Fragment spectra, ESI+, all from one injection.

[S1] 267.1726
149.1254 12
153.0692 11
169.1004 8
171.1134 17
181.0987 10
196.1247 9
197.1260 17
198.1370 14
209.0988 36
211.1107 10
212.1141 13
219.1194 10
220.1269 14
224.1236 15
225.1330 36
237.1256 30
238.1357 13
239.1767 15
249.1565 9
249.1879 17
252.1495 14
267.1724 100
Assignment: Best ion formula, uncertain: C19H23O+. tR 10.8 min.

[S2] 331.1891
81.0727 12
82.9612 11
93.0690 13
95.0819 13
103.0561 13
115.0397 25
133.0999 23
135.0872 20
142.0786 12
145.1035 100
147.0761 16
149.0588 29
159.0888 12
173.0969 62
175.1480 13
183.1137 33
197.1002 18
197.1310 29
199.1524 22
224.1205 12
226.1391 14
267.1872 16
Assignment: Best ion formula, uncertain: C20H27O4+. Some main peaks are unassigned, so the spectrum may be mixed. tR 13.5 min.

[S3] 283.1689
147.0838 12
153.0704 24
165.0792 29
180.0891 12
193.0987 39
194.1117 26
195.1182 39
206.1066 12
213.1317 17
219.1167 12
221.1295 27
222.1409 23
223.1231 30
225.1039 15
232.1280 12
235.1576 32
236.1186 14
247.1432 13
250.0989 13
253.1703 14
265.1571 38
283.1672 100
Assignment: Best ion formula, uncertain: C19H23O2+. tR 12.7 min.
Peak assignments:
  153.0704 C12H9+
  193.0987 C15H13+
  195.1182 C15H15+
  219.1167 C17H15+
  221.1295 C17H17+
  265.1571 C19H21O+
  283.1672 precursor

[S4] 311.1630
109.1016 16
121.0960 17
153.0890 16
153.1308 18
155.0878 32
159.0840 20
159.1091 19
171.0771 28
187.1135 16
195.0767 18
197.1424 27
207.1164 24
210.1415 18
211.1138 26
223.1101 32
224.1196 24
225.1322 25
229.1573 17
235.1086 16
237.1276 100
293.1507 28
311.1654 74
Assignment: Best ion formula, uncertain: C20H23O3+. tR 11.7 min.
Peak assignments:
  109.1016 C8H13+
  153.0890 C9H13O2+
  187.1135 C13H15O+
  207.1164 C16H15+
  211.1138 C15H15O+
  223.1101 C16H15O+
  229.1573 C16H21O+
  235.1086 C17H15O+
  237.1276 C17H17O+
  293.1507 C20H21O2+
  311.1654 precursor

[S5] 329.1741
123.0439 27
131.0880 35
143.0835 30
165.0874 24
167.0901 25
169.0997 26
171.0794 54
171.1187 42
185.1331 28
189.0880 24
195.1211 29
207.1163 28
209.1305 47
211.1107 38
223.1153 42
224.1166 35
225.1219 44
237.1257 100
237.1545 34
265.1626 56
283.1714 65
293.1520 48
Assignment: Likely formula C20H24O4 ([M+H]+, ion C20H25O4+). tR 12.7 min.
Peak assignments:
  123.0439 C7H7O2+
  143.0835 C11H11+
  169.0997 C13H13+
  171.0794 C12H11O+
  185.1331 C14H17+
  207.1163 C16H15+
  209.1305 C16H17+
  211.1107 C15H15O+
  237.1257 C17H17O+
  283.1714 C19H23O2+
  293.1520 C20H21O2+

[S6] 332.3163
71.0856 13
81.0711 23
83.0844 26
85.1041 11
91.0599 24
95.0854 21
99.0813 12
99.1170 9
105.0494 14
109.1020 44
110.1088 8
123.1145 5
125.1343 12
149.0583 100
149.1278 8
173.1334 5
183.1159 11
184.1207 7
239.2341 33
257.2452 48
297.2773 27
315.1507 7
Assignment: Best ion formula, uncertain: C19H42NO3+. tR 12.6 min.
Peak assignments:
  71.0856 C5H11+
  81.0711 C6H9+
  83.0844 C6H11+
  95.0854 C7H11+
  99.0813 C6H11O+
  99.1170 C7H15+
  109.1020 C8H13+
  239.2341 C16H31O+
  257.2452 C16H33O2+
  297.2773 C19H37O2+
Chance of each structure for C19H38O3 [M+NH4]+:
  2-hydroxypropyl hexadecanoate, CCCCCCCCCCCCCCCC(=O)OCC(C)O 14%
  methyl (9R)-9-hydroxyoctadecanoate, CCCCCCCCCC(O)CCCCCCCC(=O)OC 4%
  Methyl 12-hydroxyoctadecanoate, CCCCCCC(O)CCCCCCCCCCC(=O)OC 4%
  other 78%

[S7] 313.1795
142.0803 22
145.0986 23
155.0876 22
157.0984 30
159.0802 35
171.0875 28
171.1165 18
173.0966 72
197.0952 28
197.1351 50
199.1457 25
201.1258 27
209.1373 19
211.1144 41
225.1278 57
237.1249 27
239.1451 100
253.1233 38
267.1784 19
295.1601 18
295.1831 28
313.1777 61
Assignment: Ion formula C20H25O3+; adduct and structure open. tR 10.8 min.

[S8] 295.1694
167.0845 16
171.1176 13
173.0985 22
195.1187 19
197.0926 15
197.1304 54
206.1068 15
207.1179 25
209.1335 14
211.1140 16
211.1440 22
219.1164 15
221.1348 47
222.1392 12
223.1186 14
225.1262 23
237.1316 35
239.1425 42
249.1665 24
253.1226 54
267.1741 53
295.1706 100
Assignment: Best ion formula, uncertain: C20H23O2+. tR 10.7 min.
Peak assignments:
  167.0845 C13H11+
  171.1176 C13H15+
  195.1187 C15H15+
  197.1304 C15H17+
  207.1179 C16H15+
  209.1335 C16H17+
  219.1164 C17H15+
  225.1262 C16H17O+
  239.1425 C17H19O+
  253.1226 C17H17O2+
  267.1741 C19H23O+
  295.1706 precursor

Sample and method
Organism or sample type: Euphorbia cyparissias
Instrument: Maxis II q-TOF
Preparation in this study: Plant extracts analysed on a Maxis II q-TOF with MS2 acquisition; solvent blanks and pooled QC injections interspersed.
Dataset: Various plant parts
Keywords: Euphorbia, LC-MS
